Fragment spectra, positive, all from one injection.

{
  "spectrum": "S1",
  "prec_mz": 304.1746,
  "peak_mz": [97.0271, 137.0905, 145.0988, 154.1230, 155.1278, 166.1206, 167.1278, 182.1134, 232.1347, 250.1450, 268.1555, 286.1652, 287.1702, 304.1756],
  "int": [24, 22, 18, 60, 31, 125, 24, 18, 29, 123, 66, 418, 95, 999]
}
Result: Ion formula probably C14H26NO6+. A better scan would help confirm this. (p = 0.74). tR 1.5 min.
Possible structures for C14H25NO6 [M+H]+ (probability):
- CC(C)CC1CC(=O)N(CC2(O)OCC(O)C(O)C2O)C1: 0.19
- something else: 0.81
Peaks:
- 97.0271: C5H5O2+
- 154.1230: C9H16NO+ loss of C5H10O5
- 286.1652: C14H24NO5+ loss of H2O

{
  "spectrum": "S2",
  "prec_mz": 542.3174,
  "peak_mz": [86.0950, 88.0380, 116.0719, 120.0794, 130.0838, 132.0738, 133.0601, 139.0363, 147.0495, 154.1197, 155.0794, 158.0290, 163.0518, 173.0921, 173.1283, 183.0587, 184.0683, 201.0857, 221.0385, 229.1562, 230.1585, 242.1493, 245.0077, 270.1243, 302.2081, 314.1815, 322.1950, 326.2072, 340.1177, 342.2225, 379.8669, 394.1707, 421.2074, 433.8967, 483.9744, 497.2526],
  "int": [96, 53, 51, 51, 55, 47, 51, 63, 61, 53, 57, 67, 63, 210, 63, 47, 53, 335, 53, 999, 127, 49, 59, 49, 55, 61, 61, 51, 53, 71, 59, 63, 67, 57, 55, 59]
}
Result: Ion formula probably C25H44N5O8+. (p = 0.55). tR 2.6 min.
Peaks:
- 120.0794: C8H10N+
- 133.0601: C4H9N2O3+
- 158.0290: C2H8NO7+
- 173.0921: C7H13N2O3+
- 173.1283: C8H17N2O2+
- 201.0857: C8H13N2O4+
- 229.1562: C14H19N3+•
- 242.1493: C11H20N3O3+
- 322.1950: C13H28N3O6+
- 326.2072: C16H28N3O4+
- 342.2225: C13H32N3O7+

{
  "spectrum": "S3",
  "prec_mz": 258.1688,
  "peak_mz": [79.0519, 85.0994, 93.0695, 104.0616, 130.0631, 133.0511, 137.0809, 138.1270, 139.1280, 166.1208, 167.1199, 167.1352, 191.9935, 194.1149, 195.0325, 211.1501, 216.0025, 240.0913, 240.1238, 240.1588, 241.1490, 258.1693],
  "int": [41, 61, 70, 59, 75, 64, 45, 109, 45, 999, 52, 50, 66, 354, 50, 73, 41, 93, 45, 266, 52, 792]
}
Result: Neutral losses: H2O to 240.1588. Low-mass fragments fit 138.1270 C9H16N+, 93.0695 C7H9+. tR 2.5 min.

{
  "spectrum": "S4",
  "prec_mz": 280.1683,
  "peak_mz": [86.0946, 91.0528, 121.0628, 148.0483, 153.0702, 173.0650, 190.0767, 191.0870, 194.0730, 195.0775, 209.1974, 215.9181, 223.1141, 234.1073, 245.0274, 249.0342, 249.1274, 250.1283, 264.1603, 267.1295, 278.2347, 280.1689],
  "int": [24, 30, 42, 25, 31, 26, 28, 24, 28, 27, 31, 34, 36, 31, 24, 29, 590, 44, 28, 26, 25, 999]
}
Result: Ion formula probably C19H22NO+. (p = 0.56). tR 2.8 min.
Peaks:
- 153.0702: C12H9+ loss of C7H13NO
- 249.1274: C18H17O+ loss of CH5N
- 280.1689: precursor

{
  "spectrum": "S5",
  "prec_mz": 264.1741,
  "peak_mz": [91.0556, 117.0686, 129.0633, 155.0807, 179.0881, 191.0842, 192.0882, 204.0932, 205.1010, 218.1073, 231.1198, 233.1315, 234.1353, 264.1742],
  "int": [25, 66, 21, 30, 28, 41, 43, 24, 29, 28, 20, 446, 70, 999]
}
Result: The ion is C19H22N+. Class: Dibenzocycloheptenes. A better scan would help confirm this. (p = 0.98). tR 3.1 min.
Peaks:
- 117.0686: C9H9+ loss of C10H13N
- 191.0842: C15H11+ loss of C4H11N
- 205.1010: C16H13+ loss of C3H9N
- 233.1315: C18H17+ loss of CH5N
- 264.1742: precursor

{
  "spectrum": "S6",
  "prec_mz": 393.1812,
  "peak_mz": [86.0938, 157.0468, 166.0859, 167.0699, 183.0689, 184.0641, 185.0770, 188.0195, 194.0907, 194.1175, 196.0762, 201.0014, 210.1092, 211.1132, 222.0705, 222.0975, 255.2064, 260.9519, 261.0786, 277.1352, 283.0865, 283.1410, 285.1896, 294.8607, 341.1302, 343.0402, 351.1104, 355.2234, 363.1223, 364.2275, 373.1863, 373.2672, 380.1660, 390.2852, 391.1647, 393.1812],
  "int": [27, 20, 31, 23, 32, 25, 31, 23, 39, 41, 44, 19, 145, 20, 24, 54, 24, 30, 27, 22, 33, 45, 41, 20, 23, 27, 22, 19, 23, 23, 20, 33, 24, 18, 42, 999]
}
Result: C23H25N2O4+; most likely C23H24N2O4 as [M+H]+. No structure assigned. tR 2.9 min.

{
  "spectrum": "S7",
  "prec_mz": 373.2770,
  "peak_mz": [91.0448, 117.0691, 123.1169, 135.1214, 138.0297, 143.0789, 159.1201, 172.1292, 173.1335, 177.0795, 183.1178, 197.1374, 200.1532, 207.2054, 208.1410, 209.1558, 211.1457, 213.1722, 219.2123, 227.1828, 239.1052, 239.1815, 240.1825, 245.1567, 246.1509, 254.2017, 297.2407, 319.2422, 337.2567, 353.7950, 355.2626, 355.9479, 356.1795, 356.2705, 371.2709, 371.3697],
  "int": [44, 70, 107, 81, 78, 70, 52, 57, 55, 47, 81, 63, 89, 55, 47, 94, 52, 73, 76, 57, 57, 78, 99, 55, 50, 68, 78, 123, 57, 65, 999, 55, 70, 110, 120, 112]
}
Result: Low-mass fragments fit 123.1169 C9H15+, 117.0691 C9H9+. tR 9.1 min.

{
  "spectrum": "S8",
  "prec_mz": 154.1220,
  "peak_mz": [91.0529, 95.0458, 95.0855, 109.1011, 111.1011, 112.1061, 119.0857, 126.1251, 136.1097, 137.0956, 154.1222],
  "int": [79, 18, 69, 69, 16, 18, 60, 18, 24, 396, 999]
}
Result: Likely gabapentin, NCC1(CC(=O)O)CCCCC1 (C9H17NO2, [M+H-H2O]+). (p = 0.79). tR 1.0 min.
Possible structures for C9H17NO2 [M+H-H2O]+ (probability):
- gabapentin, NCC1(CC(=O)O)CCCCC1: 0.79
- something else: 0.21
Peaks:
- 91.0529: C7H7+ loss of C2H9NO
- 95.0855: C7H11+ loss of C2H5NO
- 109.1011: C8H13+ loss of CH3NO
- 119.0857: C9H11+ loss of H2O + NH3
- 137.0956: C9H13O+ loss of NH3
- 154.1222: precursor

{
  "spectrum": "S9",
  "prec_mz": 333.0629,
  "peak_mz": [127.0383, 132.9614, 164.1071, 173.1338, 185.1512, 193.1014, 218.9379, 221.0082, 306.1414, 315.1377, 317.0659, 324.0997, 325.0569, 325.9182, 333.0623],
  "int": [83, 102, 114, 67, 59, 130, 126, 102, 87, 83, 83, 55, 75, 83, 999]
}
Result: The ion is C12H14N4NaO4S+. This ion alone may not settle the call. tR 2.8 min.

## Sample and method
Species: Homo sapiens
Acquired on: maXis
Clinical group: liver cirrhosis
Material: feces
Extract: methanol-water (1:1)
Method: reverse phase C18, ESI positive, maXis II
Study: twin study
